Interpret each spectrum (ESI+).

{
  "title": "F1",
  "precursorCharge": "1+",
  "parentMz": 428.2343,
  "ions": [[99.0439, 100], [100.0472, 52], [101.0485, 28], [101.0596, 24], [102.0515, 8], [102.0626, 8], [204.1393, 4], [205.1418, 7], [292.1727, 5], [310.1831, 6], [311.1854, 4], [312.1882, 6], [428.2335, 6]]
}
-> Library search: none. No formula scored well. Low-mass fragments fit 101.0596 C5H9O2+, 99.0439 C5H7O2+. Retention 3.7 min.

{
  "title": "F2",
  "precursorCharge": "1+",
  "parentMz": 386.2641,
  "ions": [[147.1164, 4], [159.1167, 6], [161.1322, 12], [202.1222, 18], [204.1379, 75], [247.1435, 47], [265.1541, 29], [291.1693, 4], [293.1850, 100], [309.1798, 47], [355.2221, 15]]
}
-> Tentative composition C19H36N3O5+. (p = 0.63). Retention 3.6 min.

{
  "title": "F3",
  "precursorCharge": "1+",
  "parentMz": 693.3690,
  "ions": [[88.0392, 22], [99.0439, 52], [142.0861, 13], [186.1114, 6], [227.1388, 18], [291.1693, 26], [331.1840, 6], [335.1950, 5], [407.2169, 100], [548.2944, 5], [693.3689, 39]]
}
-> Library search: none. No formula scored well. Low-mass fragments fit 142.0861 C7H12NO2+, 99.0439 C5H7O2+, 88.0392 C3H6NO2+. Retention 3.6 min.

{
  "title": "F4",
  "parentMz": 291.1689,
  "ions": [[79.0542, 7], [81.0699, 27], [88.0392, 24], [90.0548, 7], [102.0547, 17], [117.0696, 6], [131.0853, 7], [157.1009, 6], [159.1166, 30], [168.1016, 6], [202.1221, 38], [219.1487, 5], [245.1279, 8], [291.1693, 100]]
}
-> Tentative composition C16H23N2O3+. (p = 0.76). Retention 3.8 min.

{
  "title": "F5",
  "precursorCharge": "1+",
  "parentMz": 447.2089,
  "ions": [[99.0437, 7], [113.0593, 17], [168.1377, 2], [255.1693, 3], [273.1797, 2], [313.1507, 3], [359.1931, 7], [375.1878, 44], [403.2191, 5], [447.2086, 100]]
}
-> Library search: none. Ranked ion formulas (unconfirmed): C21H32N2NaO7+, score 0.50. Losses from the precursor: CO2 to 403.2191. Low-mass fragments fit 113.0593 C6H9O2+, 99.0437 C5H7O2+. Retention 3.8 min.

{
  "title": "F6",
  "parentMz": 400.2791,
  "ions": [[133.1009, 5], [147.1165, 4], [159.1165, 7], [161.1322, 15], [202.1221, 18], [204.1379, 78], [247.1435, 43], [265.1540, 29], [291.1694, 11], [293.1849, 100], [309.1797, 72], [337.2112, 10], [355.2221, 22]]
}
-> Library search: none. No formula scored well. Losses from the precursor: C2H7N to 355.2221. Low-mass fragments fit 161.1322 C12H17+, 159.1165 C12H15+. Retention 3.6 min.

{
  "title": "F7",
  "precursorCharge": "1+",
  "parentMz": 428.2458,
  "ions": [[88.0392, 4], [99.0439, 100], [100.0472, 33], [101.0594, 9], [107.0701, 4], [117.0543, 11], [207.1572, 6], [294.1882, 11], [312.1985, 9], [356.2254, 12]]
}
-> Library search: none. No formula scored well. Low-mass fragments fit 117.0543 C5H9O3+, 101.0594 C5H9O2+, 99.0439 C5H7O2+. Retention 3.8 min.

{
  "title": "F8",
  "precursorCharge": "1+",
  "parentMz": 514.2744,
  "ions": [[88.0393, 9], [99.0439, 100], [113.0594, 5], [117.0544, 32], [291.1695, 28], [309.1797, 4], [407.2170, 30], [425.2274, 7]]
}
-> Tentative composition C24H40N3O9+. (p = 0.63). Retention 3.7 min.
Structure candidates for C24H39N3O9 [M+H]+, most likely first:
  O=C(CCOCCOCCOCCOCCNC(=O)OC1CCC=CCCC1)NN1C(=O)CCC1=O 0.42
  none of these 0.58

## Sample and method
Sample origin: Homo sapiens
Acquired on: Q Exactive
Sample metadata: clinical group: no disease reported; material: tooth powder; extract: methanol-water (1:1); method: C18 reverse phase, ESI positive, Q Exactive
Title: phase2 1000 teeth
Accession: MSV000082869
